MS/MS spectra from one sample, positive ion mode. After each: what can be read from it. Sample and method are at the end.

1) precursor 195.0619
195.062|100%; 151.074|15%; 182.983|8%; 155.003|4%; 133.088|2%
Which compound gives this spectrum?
The ion is C8H12NaO4+. Another ion of the same compound would help confirm this. RT = 158 s

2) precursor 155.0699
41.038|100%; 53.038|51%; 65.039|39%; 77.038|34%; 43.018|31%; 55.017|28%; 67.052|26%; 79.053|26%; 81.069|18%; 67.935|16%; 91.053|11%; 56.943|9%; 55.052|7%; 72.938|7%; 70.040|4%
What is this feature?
C8H11O3+; most likely C8H10O3 as [M+H]+. No structure assigned. Estimated probability 0.87. RT = 159 s.
Peak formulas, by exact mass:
41.038 = C3H5+
43.018 = C2H3O+
53.038 = C4H5+
55.017 = C3H3O+
65.039 = C5H5+
77.038 = C6H5+
79.053 = C6H7+
81.069 = C6H9+

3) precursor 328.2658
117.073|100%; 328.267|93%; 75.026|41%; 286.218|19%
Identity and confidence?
Precursor loses C3H6 to 286.218. Tentative formulas, best first: C19H38NOS+ (75% of fragment height). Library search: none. RT = 161 s

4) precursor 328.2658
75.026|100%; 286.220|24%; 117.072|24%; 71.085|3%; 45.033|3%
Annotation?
Precursor loses C3H6 to 286.220. Tentative formulas, best first: C19H38NOS+ (77% of fragment height). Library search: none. RT = 161 s

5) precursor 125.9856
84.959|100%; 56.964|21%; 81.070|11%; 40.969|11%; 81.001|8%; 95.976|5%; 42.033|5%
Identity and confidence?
Reads as inorganic or metal-containing ion. Estimated probability 0.80. RT = 161 s

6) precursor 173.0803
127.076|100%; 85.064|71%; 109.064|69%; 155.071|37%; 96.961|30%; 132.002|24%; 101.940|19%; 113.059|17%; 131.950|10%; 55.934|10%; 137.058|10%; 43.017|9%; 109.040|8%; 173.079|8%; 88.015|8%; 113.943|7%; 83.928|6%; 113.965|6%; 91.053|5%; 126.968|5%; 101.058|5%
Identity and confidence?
C8H13O4+; most likely C8H12O4 as [M+H]+. No structure assigned. A better scan would help confirm this. Estimated probability 0.73. RT = 162 s.
Peak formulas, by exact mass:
43.017 = C2H3O+
85.064 = C5H9O+
101.058 = C5H9O2+
109.064 = C7H9O+
113.059 = C6H9O2+
127.076 = C7H11O2+
155.071 = C8H11O3+
173.079 = precursor

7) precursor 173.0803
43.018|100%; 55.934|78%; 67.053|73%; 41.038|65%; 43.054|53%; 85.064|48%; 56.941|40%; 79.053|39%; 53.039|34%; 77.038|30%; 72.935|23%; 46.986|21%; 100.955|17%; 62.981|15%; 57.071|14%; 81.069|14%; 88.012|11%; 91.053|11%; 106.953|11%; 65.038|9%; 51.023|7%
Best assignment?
C8H13O4+; most likely C8H12O4 as [M+H]+. No structure assigned. A better scan would help confirm this. Estimated probability 0.91. RT = 162 s.
Peak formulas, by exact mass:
41.038 = C3H5+
43.018 = C2H3O+
43.054 = C3H7+
51.023 = C4H3+
53.039 = C4H5+
57.071 = C4H9+
65.038 = C5H5+
67.053 = C5H7+
77.038 = C6H5+
79.053 = C6H7+
81.069 = C6H9+
85.064 = C5H9O+

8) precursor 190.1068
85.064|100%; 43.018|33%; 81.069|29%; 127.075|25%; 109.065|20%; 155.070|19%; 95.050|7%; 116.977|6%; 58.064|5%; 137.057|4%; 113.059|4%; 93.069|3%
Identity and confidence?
C8H16NO4+; most likely C8H12O4 as [M+NH4]+. No structure assigned. Estimated probability 0.89. RT = 163 s.
Ranked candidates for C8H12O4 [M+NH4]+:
CC1(CCC(=O)O)CCC(=O)O1 (in silico): 0.09
CC1(C)OC(=O)CC1CC(=O)O: 0.04
3-Isopropenylpentanedioic acid, C=C(C)C(CC(=O)O)CC(=O)O: 0.03
something else: 0.84
Peak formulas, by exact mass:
43.018 = C2H3O+
81.069 = C6H9+
85.064 = C5H9O+
109.065 = C7H9O+
127.075 = C7H11O2+
155.070 = C8H11O3+

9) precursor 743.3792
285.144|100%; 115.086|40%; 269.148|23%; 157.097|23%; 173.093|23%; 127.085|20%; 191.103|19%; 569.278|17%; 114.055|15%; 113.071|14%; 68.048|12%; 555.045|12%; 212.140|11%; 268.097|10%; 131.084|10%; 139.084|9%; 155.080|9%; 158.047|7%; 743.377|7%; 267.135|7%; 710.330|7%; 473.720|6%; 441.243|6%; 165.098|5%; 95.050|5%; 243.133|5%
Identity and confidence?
Fragments with one fitting formula: 157.097 C7H13N2O2+, 115.086 C5H11N2O+, 114.055 C5H8NO2+, 113.071 C5H9N2O+. No confident formula. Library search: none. RT = 163 s

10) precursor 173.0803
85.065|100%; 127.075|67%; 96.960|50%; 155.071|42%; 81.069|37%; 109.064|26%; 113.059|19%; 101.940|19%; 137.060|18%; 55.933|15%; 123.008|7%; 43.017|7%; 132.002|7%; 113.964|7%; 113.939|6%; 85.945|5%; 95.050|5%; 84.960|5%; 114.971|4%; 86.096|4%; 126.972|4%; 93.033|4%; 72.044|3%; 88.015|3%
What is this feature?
C8H13O4+; most likely C8H12O4 as [M+H]+. No structure assigned. A better scan would help confirm this. Estimated probability 0.91. RT = 163 s.
Peak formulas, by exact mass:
43.017 = C2H3O+
81.069 = C6H9+
85.065 = C5H9O+
109.064 = C7H9O+
113.059 = C6H9O2+
127.075 = C7H11O2+

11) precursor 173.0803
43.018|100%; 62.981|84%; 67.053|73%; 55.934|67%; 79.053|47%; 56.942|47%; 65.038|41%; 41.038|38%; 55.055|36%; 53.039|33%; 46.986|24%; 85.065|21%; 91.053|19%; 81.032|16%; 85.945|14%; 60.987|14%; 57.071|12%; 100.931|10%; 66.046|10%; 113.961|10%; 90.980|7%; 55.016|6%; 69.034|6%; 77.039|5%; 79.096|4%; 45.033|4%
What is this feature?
C8H13O4+; most likely C8H12O4 as [M+H]+. No structure assigned. A better scan would help confirm this. Estimated probability 0.91. RT = 163 s.
Peak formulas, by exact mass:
41.038 = C3H5+
43.018 = C2H3O+
53.039 = C4H5+
55.055 = C4H7+
57.071 = C4H9+
65.038 = C5H5+
67.053 = C5H7+
69.034 = C4H5O+
77.039 = C6H5+
79.053 = C6H7+
85.065 = C5H9O+

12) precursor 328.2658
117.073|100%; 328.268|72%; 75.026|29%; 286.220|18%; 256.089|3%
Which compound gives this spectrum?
Tentative formulas, best first: C19H38NOS+ (57% of fragment height). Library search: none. RT = 164 s

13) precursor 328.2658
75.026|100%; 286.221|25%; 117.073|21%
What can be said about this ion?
Tentative formulas, best first: C19H38NOS+ (39% of fragment height). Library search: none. RT = 164 s

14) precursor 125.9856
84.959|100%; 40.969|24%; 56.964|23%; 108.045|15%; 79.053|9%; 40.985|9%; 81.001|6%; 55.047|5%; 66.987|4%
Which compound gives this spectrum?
Reads as inorganic or metal-containing ion. Estimated probability 0.80. RT = 164 s

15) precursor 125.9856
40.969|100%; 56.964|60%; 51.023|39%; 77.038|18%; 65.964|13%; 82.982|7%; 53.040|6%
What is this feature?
Reads as inorganic or metal-containing ion. Estimated probability 0.80. RT = 164 s

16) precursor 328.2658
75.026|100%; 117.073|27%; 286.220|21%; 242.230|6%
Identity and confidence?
Precursor loses C3H6 to 286.220. Tentative formulas, best first: C19H38NOS+ (75% of fragment height). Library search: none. RT = 165 s

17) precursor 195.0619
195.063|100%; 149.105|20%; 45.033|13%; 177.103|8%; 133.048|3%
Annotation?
The ion is C8H12NaO4+. Another ion of the same compound would help confirm this. RT = 165 s

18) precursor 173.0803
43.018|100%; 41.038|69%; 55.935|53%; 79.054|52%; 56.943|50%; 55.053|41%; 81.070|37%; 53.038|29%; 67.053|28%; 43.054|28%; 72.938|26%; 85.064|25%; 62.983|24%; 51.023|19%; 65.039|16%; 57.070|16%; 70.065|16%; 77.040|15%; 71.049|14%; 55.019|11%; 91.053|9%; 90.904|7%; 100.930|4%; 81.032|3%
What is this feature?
Precursor loses C5H8O4 to 41.038. Fragments with one fitting formula: 81.070 C6H9+, 79.054 C6H7+, 71.049 C4H7O+, 65.039 C5H5+, 53.038 C4H5+, 51.023 C4H3+, 43.054 C3H7+, 43.018 C2H3O+. No confident formula. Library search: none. RT = 165 s

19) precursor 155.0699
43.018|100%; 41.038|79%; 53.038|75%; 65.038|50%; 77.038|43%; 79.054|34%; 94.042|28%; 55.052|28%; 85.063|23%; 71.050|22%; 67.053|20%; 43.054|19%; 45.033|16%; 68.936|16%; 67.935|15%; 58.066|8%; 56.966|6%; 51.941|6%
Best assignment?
C8H11O3+; most likely C8H10O3 as [M+H]+. No structure assigned. Estimated probability 0.85. RT = 166 s.
Peak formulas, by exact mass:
41.038 = C3H5+
43.018 = C2H3O+
43.054 = C3H7+
45.033 = C2H5O+
53.038 = C4H5+
65.038 = C5H5+
71.050 = C4H7O+
77.038 = C6H5+
79.054 = C6H7+
94.042 = C6H6O+•

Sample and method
Organism: Penicillium atrosanguineum
Instrument: 6545 Q-TOF LC/MS
Preparation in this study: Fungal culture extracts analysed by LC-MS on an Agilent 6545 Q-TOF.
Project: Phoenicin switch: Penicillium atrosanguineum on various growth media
